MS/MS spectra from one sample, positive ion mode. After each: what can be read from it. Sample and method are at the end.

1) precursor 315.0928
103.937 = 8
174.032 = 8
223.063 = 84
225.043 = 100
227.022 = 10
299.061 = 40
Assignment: Likely siloxane background ion. It comes off at 119 s.

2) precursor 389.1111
223.064 = 100
225.042 = 82 [C13H7NO3+•]
299.062 = 53 [C16H9F2N2O2+ loss of C4H7FO]
316.180 = 53
329.785 = 57
339.111 = 54
Assignment: Tentative composition C20H16F3N2O3+. It comes off at 116 s.
Chance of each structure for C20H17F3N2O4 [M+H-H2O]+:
floctafenine, O=C(OCC(O)CO)c1ccccc1Nc1ccnc2c(C(F)(F)F)cccc12, p=15%
not listed, p=85%

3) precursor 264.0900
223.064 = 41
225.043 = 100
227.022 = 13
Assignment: Likely siloxane background ion. It comes off at 119 s.

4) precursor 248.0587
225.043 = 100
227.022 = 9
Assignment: Likely siloxane background ion. It comes off at 115 s.

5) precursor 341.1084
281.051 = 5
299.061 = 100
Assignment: Likely siloxane background ion. It comes off at 114 s.

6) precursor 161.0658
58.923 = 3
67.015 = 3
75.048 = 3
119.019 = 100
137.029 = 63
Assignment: Likely magnesium adduct ion: MgC5H13O4+. A better scan would help confirm this. It comes off at 113 s.

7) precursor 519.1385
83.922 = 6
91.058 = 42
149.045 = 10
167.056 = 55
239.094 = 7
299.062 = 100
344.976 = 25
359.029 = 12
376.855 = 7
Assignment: Likely siloxane background ion. It comes off at 118 s.

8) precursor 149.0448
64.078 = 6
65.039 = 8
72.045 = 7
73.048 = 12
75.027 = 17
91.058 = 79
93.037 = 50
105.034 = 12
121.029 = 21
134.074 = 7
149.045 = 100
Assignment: Ion formula C5H9O5+; adduct and structure open. Another ion of the same compound would help confirm this. It comes off at 118 s.

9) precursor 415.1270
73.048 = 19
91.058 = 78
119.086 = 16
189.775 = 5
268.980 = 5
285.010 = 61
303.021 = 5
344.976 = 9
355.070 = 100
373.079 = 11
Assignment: Likely siloxane background ion. It comes off at 113 s.

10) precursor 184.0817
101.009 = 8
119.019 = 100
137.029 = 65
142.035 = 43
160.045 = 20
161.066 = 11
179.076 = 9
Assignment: Likely magnesium adduct ion: MgC7H14NO3+. It comes off at 117 s.

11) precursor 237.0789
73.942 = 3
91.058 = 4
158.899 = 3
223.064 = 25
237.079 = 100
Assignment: Likely siloxane background ion. A better scan would help confirm this. It comes off at 117 s.

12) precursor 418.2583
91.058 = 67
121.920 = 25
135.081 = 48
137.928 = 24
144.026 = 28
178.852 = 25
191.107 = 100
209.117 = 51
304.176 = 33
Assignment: Likely formula C24H32O5 ([M+NH4]+, ion C24H36NO5+). Some main peaks are unassigned, so the spectrum may be mixed. The spectrum may be mixed. It comes off at 120 s.

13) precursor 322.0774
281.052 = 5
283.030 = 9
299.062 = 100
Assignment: Likely siloxane background ion. It comes off at 118 s.

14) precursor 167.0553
91.058 = 1
121.017 = 1
139.027 = 1
144.032 = 2
149.045 = 13 [C5H9O5+ loss of H2O]
151.024 = 2 [C4H7O6+ loss of CH4]
162.043 = 1
167.055 = 100 [C5H11O6+ precursor]
Assignment: [M+H]+ of C5H10O6; best candidate, uncertain: Xylonic acid, O=C(O)C(O)C(O)C(O)CO. It comes off at 118 s.
Chance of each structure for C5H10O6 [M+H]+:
Xylonic acid, O=C(O)C(O)C(O)C(O)CO, p=70%
not listed, p=30%

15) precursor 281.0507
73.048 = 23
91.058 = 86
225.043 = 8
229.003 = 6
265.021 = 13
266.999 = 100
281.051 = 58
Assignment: Likely siloxane background ion. It comes off at 119 s.

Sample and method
Source: Homo sapiens
MS platform: Thermo Scientific Q Exactive Orbitrap
Clinical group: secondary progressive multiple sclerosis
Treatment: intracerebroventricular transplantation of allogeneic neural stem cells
Time: run-in end (before transplantation)
Method: lipidomics positive mode
Material: cerebrospinal fluid
Run details: time group: REND
Project: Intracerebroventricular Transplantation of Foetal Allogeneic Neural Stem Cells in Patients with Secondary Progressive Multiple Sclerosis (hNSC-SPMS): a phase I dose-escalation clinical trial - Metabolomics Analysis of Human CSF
